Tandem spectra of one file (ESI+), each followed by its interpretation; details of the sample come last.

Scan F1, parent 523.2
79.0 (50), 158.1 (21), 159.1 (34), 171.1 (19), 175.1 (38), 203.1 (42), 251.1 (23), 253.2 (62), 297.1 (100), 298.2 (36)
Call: C30H35O8+; most likely C30H34O8 as [M+H]+. No structure assigned. Likely class: Tannins. This scan alone may not settle the call. RT = 226 s

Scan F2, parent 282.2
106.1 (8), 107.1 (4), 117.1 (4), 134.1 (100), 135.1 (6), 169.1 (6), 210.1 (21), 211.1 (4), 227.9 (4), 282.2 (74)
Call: [M+H]+ of C20H27N; best candidate, uncertain: N-phenyl-4-(2,4,4-trimethylpentan-2-yl)aniline, CC(C)(C)CC(C)(C)c1ccc(Nc2ccccc2)cc1. Likely class: Benzene and substituted derivatives. RT = 284 s.
Possible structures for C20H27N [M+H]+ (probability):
- N-phenyl-4-(2,4,4-trimethylpentan-2-yl)aniline, CC(C)(C)CC(C)(C)c1ccc(Nc2ccccc2)cc1 (55%)
- DBDPA, CC(C)(C)c1ccc(Nc2ccc(C(C)(C)C)cc2)cc1 (10%)
- 4-(2-methylheptan-2-yl)-N-phenylaniline, CCCCCC(C)(C)c1ccc(Nc2ccccc2)cc1 (6%)
- something else (29%)

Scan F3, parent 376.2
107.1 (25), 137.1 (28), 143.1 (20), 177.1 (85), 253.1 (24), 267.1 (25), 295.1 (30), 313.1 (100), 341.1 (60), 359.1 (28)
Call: Best ion formula, uncertain: C20H26NO6+. RT = 191 s

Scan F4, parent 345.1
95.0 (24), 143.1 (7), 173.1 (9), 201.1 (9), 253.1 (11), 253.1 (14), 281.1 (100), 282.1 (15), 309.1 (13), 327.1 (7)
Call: C19H21O6+; most likely C19H20O6 as [M+H]+. No structure assigned. Likely class: Lactones. RT = 176 s.
Possible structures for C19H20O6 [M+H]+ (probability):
- CC1CC2(O)OC(=O)C3=C2C(CCC3)C12CC(c1ccoc1)OC2=O (23%)
- Teuflidin, CC1CC2OC(=O)C3=C2C(CCC3O)C12CC(c1ccoc1)OC2=O (4%)
- CC1CC2(O)OC(=O)C3=C2C(CCC3)C12CC(c1ccco1)OC2=O (3%)
- something else (70%)

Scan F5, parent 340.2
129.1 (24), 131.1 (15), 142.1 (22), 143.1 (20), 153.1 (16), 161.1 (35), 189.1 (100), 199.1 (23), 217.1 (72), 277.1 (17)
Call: Likely Solstitialin deriv 4704, C=C1CCC2C(OC(=O)C2(O)COC(C)=O)C2C(=C)C(O)CC12 (C17H22O6, [M+NH4]+). RT = 154 s.
Possible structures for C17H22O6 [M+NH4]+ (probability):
- Solstitialin deriv 4704, C=C1CCC2C(OC(=O)C2(O)COC(C)=O)C2C(=C)C(O)CC12 (79%)
- something else (21%)

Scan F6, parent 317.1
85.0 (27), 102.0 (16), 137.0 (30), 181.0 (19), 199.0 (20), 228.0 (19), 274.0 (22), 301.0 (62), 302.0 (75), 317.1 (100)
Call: The ion is C16H13O7+. RT = 141 s

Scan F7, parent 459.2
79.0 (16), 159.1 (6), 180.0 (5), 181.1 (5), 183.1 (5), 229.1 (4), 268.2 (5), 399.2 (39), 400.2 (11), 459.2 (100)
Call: Likely C=C1C(=O)OC2CC(COC(=O)C(C)C)=C(C(C)CCCOC(C)=O)C(OC(C)=O)C12 (C23H32O8, [M+Na]+). RT = 214 s.
Possible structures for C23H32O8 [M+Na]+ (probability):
- C=C1C(=O)OC2CC(COC(=O)C(C)C)=C(C(C)CCCOC(C)=O)C(OC(C)=O)C12 (82%)
- something else (18%)

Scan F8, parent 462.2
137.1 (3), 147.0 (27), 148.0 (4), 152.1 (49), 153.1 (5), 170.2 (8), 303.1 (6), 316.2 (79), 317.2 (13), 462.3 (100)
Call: Likely CC1OC(Oc2ccc(C=CC(=O)OCC3CCCN4CCCCC34)cc2)C(O)C(O)C1O or a close isomer (C25H35NO7, [M+H]+). RT = 136 s.
Possible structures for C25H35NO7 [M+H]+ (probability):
- CC1OC(Oc2ccc(C=CC(=O)OCC3CCCN4CCCCC34)cc2)C(O)C(O)C1O (71%)
- something else (29%)

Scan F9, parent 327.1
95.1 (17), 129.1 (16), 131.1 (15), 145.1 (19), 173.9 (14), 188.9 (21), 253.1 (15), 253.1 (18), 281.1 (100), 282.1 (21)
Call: Best ion formula, uncertain: C19H19O5+. RT = 178 s.
Possible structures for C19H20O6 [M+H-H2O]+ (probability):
- CC1CC2(O)OC(=O)C3=C2C(CCC3)C12CC(c1ccoc1)OC2=O (14%)
- Teucrin A, CC1C(O)C2OC(=O)C3=C2C(CCC3)C12CC(c1ccoc1)OC2=O (3%)
- something else (83%)

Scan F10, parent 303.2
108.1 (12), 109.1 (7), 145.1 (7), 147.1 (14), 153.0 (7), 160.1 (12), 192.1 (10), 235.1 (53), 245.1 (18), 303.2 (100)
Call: [M+H]+ of C16H22N4O2; a weak lead is Aurantiamine, C=CC(C)(C)c1[nH]cnc1C=C1N=C(O)C(C(C)C)N=C1O or something close to it. RT = 134 s.
Possible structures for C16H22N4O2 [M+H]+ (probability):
- Aurantiamine, C=CC(C)(C)c1[nH]cnc1C=C1N=C(O)C(C(C)C)N=C1O (45%)
- something else (55%)

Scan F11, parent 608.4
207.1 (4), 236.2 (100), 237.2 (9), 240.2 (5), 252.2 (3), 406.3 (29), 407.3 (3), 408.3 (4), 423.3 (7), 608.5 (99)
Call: Best ion formula, uncertain: C35H62NO7+. This scan alone may not settle the call. RT = 361 s

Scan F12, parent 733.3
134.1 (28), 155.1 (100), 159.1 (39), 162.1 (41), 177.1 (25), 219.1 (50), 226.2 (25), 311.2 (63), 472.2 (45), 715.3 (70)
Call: Likely CC(C)C1NC(=O)CNC(=O)C2CCCN2C(=O)C(Cc2c[nH]c3ccccc23)NC(=O)CNC(=O)C(C(O)c2ccc(O)cc2)NC(=O)CNC1=O or a close isomer (C36H44N8O9, [M+H]+). Likely class: Carboxylic acids and derivatives. RT = 156 s.
Possible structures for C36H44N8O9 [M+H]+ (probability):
- CC(C)C1NC(=O)CNC(=O)C2CCCN2C(=O)C(Cc2c[nH]c3ccccc23)NC(=O)CNC(=O)C(C(O)c2ccc(O)cc2)NC(=O)CNC1=O (87%)
- something else (13%)

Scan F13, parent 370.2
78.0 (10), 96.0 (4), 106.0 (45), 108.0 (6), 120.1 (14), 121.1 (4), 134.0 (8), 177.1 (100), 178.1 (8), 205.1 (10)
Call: Best ion formula, uncertain: C20H24N3O4+. RT = 236 s

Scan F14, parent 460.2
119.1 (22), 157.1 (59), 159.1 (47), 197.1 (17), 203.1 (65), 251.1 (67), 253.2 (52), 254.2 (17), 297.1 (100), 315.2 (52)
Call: Best ion formula, uncertain: C25H34NO7+. RT = 223 s.
Possible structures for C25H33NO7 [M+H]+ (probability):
- Lankacidin C, CC(=O)C(=O)NC1C=C(C)C=CC(O)CC=C(C)C=CC(O)CC2OC(=O)C1(C)C(=O)C2C (30%)
- something else (70%)

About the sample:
MS platform: Maxis II HD Bruker q-TOF
Preparation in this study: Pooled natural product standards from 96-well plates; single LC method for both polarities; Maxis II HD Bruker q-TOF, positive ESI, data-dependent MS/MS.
Run type: standard
Data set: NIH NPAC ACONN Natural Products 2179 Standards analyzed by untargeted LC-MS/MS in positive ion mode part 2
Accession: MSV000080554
